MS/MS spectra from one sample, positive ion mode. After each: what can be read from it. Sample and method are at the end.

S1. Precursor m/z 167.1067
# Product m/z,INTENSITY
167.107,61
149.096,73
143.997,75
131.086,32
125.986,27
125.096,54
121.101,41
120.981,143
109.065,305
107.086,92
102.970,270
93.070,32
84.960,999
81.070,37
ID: Likely formula C10H14O2 ([M+H]+, ion C10H15O2+). Much of the strong signal is not assigned to this ion. Retention 121 s.

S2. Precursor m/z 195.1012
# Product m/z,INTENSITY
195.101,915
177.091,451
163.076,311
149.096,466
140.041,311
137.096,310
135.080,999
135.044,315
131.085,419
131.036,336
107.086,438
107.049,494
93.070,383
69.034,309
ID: Mass differences fit H2O to 177.091, CH2O2 to 149.096, C2H4O2 to 135.080, CH2O2 + H2O to 131.085. Candidate ion formulas, none certain: C11H15O3+ 0.87. Assuming C11H15O3+: fragment formulas: 177.091 C11H13O2+, 163.076 C10H11O2+, 149.096 C10H13O+, 137.096 C9H13O+, 135.080 C9H11O+, 135.044 C8H7O2+, 131.085 C10H11+, 107.086 C8H11+, 107.049 C7H7O+, 93.070 C7H9+, 69.034 C4H5O+. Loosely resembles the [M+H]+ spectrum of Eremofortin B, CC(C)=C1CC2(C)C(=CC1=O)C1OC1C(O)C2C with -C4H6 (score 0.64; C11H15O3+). Retention 122 s.

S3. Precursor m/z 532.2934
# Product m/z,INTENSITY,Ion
532.291,615,C22H42N7O6S+ precursor
487.147,51,
287.142,62,
287.080,63,
230.113,64,C9H16N3O4+
229.130,116,C9H17N4O3+
175.119,270,C6H15N4O2+
158.093,109,C6H12N3O2+
146.063,48,C6H12NOS+
116.071,81,C5H10NO2+
114.066,91,C4H8N3O+
86.097,999,C5H12N+
70.065,237,C4H8N+
60.056,67,
ID: Likely formula C22H41N7O6S ([M+H]+, ion C22H42N7O6S+). Retention 122 s.

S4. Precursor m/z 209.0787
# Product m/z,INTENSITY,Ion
209.079,999,C9H14NaO4+ precursor
151.112,240,
149.096,144,
143.997,136,
133.101,170,
131.086,99,
123.080,270,
119.086,169,
109.065,128,C7H9O+
107.086,103,C8H11+
105.070,97,C8H9+
93.070,109,C7H9+
84.960,325,
71.049,221,C4H7O+
ID: Ion formula probably C9H14NaO4+. Retention 122 s.

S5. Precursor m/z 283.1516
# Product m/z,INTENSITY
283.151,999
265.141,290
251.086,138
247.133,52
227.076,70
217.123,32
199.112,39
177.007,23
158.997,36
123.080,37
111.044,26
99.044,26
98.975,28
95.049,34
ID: Mass differences fit H2O to 265.141. Retention 124 s.

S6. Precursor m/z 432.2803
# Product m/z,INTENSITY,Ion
415.254,126,C18H39O10+
221.139,24,
177.112,160,C8H17O4+ (piece *CCOCCOCCOCCO)
133.086,630,
131.070,23,
107.070,22,
104.053,26,
89.060,999,C4H9O2+ (piece *CCOCCO)
87.044,48,C4H7O2+
86.097,26,
ID: Likely Nonaethylene glycol, OCCOCCOCCOCCOCCOCCOCCOCCOCCO (C18H38O10, [M+NH4]+). Retention 125 s.
Chance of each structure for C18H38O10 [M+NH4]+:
Nonaethylene glycol, OCCOCCOCCOCCOCCOCCOCCOCCOCCO: 88%
none of these: 12%

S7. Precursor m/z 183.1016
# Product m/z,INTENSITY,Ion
183.102,420,C10H15O3+ precursor
165.091,516,C10H13O2+
159.969,230,
137.096,399,C9H13O+
131.974,510,
125.060,488,C7H9O2+
123.080,597,
119.086,242,C9H11+
113.964,999,
99.044,781,C5H7O2+
97.065,219,C6H9O+
95.086,317,C7H11+
95.049,246,C6H7O+
93.070,222,C7H9+
ID: Likely formula C10H14O3 ([M+H]+, ion C10H15O3+). Retention 125 s.

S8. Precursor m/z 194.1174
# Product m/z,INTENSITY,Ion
194.117,166,C11H16NO2+ precursor
153.055,148,
149.096,29,
135.081,73,C9H11O+
135.044,62,C8H7O2+
133.101,47,
125.060,107,C7H9O2+
121.084,33,
120.081,999,C8H10N+
111.044,75,C6H7O2+
107.086,31,
105.070,30,
93.070,23,
91.054,31,
ID: Tentatively Ethyl L-phenylalanate, CCOC(=O)C(N)Cc1ccccc1 (C11H15NO2, [M+H]+). Retention 126 s.
Chance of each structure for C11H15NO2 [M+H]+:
Ethyl L-phenylalanate, CCOC(=O)C(N)Cc1ccccc1: 69%
none of these: 31%

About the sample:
Source: Homo sapiens
MS platform: Q Exactive
Run details: extract: ethanol-water (9:1); clinical group: healthy; material: vagina; method: C18 positive ESI, Q Exactive
Project: Amerindians UrbanizationGradient
Tags: feces, urine, skin, urban
